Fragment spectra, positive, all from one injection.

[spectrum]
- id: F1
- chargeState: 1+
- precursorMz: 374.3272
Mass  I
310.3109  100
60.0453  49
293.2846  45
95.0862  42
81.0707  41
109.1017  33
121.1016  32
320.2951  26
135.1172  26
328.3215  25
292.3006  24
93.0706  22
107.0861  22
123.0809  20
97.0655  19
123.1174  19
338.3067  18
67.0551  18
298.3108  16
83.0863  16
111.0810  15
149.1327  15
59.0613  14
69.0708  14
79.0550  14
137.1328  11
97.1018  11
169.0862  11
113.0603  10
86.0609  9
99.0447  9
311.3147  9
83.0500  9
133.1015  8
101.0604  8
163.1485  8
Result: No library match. Formula: undetermined. By mass alone: 163.1485 C12H19+, 149.1327 C11H17+, 137.1328 C10H17+, 135.1172 C10H15+, 133.1015 C10H13+, 123.1174 C9H15+, 123.0809 C8H11O+, 121.1016 C9H13+, 113.0603 C6H9O2+, 111.0810 C7H11O+, 109.1017 C8H13+, 107.0861 C8H11+, 99.0447 C5H7O2+, 97.1018 C7H13+, 97.0655 C6H9O+, 95.0862 C7H11+. tR 3012 s.

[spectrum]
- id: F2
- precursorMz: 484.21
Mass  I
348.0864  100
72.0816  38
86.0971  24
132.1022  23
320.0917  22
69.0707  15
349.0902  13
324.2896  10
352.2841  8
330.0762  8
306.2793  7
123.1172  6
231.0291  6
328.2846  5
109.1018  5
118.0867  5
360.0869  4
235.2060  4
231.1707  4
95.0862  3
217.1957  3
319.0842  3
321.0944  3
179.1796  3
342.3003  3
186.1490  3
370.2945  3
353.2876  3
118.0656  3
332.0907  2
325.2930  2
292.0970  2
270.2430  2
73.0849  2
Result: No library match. Formula: undetermined. By mass alone: 132.1022 C6H14NO2+, 123.1172 C9H15+. tR 3015 s.

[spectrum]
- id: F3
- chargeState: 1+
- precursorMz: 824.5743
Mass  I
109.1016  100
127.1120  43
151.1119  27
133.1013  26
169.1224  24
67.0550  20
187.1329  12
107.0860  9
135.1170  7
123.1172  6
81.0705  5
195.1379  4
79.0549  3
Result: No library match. Formula: undetermined. By mass alone: 169.1224 C10H17O2+, 151.1119 C10H15O+, 135.1170 C10H15+, 133.1013 C10H13+, 127.1120 C8H15O+, 123.1172 C9H15+, 109.1016 C8H13+, 107.0860 C8H11+. tR 2988 s.

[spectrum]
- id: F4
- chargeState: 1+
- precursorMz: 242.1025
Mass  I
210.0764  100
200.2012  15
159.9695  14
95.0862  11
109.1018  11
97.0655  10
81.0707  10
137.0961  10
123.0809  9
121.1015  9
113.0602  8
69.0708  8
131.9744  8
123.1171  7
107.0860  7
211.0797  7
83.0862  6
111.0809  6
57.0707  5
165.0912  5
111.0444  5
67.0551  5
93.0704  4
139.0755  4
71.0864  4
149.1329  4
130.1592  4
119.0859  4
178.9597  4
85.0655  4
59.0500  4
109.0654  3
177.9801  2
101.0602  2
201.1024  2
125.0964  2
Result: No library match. Formula: undetermined. By mass alone: 137.0961 C9H13O+, 123.0809 C8H11O+, 113.0602 C6H9O2+, 111.0809 C7H11O+, 111.0444 C6H7O2+, 109.1018 C8H13+, 107.0860 C8H11+, 97.0655 C6H9O+, 95.0862 C7H11+. tR 3038 s.

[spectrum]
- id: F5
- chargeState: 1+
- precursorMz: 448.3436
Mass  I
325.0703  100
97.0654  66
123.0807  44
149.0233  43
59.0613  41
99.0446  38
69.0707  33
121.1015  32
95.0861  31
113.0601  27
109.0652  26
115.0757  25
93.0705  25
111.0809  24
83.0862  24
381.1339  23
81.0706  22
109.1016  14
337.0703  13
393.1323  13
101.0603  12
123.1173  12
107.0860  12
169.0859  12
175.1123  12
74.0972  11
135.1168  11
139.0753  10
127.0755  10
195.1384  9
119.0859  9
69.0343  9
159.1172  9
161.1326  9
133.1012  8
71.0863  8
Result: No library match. Formula: undetermined. By mass alone: 161.1326 C12H17+, 159.1172 C12H15+, 149.0233 C8H5O3+, 135.1168 C10H15+, 133.1012 C10H13+, 127.0755 C7H11O2+, 123.1173 C9H15+, 123.0807 C8H11O+, 121.1015 C9H13+, 119.0859 C9H11+, 115.0757 C6H11O2+, 113.0601 C6H9O2+, 111.0809 C7H11O+, 109.1016 C8H13+, 109.0652 C7H9O+, 107.0860 C8H11+, 101.0603 C5H9O2+, 99.0446 C5H7O2+, 97.0654 C6H9O+, 95.0861 C7H11+, 93.0705 C7H9+. tR 3019 s.

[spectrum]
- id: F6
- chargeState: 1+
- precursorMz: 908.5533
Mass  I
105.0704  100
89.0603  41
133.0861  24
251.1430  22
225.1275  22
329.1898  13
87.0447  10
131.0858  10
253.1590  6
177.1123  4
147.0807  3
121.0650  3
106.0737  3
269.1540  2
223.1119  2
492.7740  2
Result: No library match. Formula: undetermined. By mass alone: 133.0861 C6H13O3+, 131.0858 C10H11+, 105.0704 C8H9+, 89.0603 C4H9O2+, 87.0447 C4H7O2+. tR 3025 s.

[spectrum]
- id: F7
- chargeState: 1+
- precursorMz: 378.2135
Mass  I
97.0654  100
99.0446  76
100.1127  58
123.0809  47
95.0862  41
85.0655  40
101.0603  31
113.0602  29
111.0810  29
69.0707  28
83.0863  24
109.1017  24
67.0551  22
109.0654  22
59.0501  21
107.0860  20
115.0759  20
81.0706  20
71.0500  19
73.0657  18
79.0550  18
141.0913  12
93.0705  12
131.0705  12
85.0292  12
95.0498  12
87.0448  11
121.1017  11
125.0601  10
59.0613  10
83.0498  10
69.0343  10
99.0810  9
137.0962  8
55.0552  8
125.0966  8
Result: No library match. Formula: undetermined. By mass alone: 141.0913 C8H13O2+, 137.0962 C9H13O+, 131.0705 C6H11O3+, 125.0966 C8H13O+, 125.0601 C7H9O2+, 123.0809 C8H11O+, 121.1017 C9H13+, 115.0759 C6H11O2+, 113.0602 C6H9O2+, 111.0810 C7H11O+, 109.1017 C8H13+, 109.0654 C7H9O+, 107.0860 C8H11+, 101.0603 C5H9O2+, 100.1127 C6H14N+, 99.0810 C6H11O+, 99.0446 C5H7O2+, 97.0654 C6H9O+, 95.0862 C7H11+, 95.0498 C6H7O+, 93.0705 C7H9+. tR 3041 s.

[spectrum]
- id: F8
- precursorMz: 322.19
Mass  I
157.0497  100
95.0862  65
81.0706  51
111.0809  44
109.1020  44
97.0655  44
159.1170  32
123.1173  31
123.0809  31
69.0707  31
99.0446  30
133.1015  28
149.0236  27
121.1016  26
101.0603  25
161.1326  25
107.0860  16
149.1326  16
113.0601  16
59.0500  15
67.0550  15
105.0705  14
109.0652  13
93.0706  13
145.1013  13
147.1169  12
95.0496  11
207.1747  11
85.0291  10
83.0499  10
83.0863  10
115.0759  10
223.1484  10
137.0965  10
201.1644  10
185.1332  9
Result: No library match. Formula: undetermined. By mass alone: 161.1326 C12H17+, 159.1170 C12H15+, 149.1326 C11H17+, 147.1169 C11H15+, 145.1013 C11H13+, 137.0965 C9H13O+, 133.1015 C10H13+, 123.1173 C9H15+, 123.0809 C8H11O+, 121.1016 C9H13+, 115.0759 C6H11O2+, 113.0601 C6H9O2+, 111.0809 C7H11O+, 109.0652 C7H9O+, 107.0860 C8H11+, 105.0705 C8H9+, 101.0603 C5H9O2+, 99.0446 C5H7O2+, 97.0655 C6H9O+, 95.0862 C7H11+, 95.0496 C6H7O+, 93.0706 C7H9+. tR 3015 s.

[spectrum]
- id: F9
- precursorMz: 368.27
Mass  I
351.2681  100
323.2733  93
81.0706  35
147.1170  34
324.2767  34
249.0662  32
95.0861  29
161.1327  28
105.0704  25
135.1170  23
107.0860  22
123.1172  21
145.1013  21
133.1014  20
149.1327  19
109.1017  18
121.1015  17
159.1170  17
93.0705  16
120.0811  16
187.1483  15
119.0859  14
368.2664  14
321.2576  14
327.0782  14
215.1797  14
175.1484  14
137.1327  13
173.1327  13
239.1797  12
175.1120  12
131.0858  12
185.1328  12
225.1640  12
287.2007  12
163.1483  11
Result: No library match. Formula: undetermined. By mass alone: 173.1327 C13H17+, 163.1483 C12H19+, 161.1327 C12H17+, 159.1170 C12H15+, 149.1327 C11H17+, 147.1170 C11H15+, 145.1013 C11H13+, 137.1327 C10H17+, 135.1170 C10H15+, 133.1014 C10H13+, 131.0858 C10H11+, 123.1172 C9H15+, 121.1015 C9H13+, 120.0811 C8H10N+, 119.0859 C9H11+, 109.1017 C8H13+, 107.0860 C8H11+, 105.0704 C8H9+, 95.0861 C7H11+, 93.0705 C7H9+. tR 3003 s.

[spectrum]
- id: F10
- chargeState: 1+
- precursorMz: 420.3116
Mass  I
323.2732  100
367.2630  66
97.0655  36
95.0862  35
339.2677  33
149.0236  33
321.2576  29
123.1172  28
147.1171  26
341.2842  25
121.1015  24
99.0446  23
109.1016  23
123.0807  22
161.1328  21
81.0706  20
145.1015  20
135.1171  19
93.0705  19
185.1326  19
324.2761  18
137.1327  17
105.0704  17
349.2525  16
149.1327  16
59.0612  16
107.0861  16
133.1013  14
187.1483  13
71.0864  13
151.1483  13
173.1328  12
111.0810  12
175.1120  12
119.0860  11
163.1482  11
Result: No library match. Formula: undetermined. By mass alone: 173.1328 C13H17+, 163.1482 C12H19+, 161.1328 C12H17+, 151.1483 C11H19+, 149.1327 C11H17+, 147.1171 C11H15+, 145.1015 C11H13+, 137.1327 C10H17+, 135.1171 C10H15+, 133.1013 C10H13+, 123.1172 C9H15+, 123.0807 C8H11O+, 121.1015 C9H13+, 119.0860 C9H11+, 111.0810 C7H11O+, 109.1016 C8H13+, 107.0861 C8H11+, 105.0704 C8H9+, 99.0446 C5H7O2+, 97.0655 C6H9O+, 95.0862 C7H11+, 93.0705 C7H9+. tR 2991 s.

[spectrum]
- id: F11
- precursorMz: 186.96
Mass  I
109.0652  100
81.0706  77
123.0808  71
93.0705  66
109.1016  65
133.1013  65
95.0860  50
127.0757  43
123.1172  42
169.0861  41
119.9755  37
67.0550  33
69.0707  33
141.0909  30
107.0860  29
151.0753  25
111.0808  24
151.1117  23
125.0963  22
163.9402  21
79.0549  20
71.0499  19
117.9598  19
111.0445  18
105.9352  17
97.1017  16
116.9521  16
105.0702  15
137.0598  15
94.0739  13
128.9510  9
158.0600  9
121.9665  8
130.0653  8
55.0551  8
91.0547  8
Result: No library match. Formula: undetermined. tR 2999 s.

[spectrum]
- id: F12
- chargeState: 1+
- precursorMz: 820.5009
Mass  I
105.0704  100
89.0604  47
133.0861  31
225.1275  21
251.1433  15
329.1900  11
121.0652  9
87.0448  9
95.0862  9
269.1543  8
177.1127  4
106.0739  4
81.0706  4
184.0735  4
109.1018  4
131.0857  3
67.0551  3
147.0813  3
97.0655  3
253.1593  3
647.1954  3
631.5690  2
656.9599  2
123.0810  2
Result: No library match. Formula: undetermined. By mass alone: 133.0861 C6H13O3+, 121.0652 C8H9O+, 105.0704 C8H9+, 95.0862 C7H11+. tR 3044 s.

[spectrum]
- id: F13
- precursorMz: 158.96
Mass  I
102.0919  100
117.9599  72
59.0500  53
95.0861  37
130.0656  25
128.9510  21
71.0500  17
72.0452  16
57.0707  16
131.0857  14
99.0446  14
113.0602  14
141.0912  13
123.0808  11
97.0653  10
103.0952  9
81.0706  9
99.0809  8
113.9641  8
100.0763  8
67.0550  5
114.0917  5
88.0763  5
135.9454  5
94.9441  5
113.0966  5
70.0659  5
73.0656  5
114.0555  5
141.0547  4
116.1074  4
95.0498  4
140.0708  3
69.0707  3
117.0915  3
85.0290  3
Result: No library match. Formula: undetermined. tR 2999 s.

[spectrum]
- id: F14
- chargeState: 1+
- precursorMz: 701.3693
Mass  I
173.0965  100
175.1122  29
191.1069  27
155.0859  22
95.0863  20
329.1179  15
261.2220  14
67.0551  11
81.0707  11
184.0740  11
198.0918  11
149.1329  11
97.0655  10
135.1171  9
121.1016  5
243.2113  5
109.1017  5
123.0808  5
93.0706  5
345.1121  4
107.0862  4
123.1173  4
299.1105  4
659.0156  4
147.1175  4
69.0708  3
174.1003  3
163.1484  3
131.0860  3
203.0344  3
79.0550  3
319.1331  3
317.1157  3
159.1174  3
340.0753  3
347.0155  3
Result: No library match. Formula: undetermined. By mass alone: 155.0859 C12H11+, 149.1329 C11H17+, 135.1171 C10H15+, 121.1016 C9H13+, 97.0655 C6H9O+. tR 3011 s.

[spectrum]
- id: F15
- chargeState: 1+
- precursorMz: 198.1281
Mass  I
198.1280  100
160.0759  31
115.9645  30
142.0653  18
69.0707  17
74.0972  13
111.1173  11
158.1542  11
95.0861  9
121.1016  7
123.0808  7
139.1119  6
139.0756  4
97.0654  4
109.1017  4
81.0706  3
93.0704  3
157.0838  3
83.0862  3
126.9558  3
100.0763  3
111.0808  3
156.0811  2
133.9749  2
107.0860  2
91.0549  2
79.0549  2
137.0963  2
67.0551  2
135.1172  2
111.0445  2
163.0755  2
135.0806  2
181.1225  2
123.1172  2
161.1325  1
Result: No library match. Formula: undetermined. By mass alone: 156.0811 C11H10N+, 142.0653 C10H8N+, 93.0704 C7H9+, 91.0549 C7H7+. tR 2987 s.

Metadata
Organism or sample type: Aspergillus terreus
Instrument: Q Exactive
Title: FAC-MS A terreus
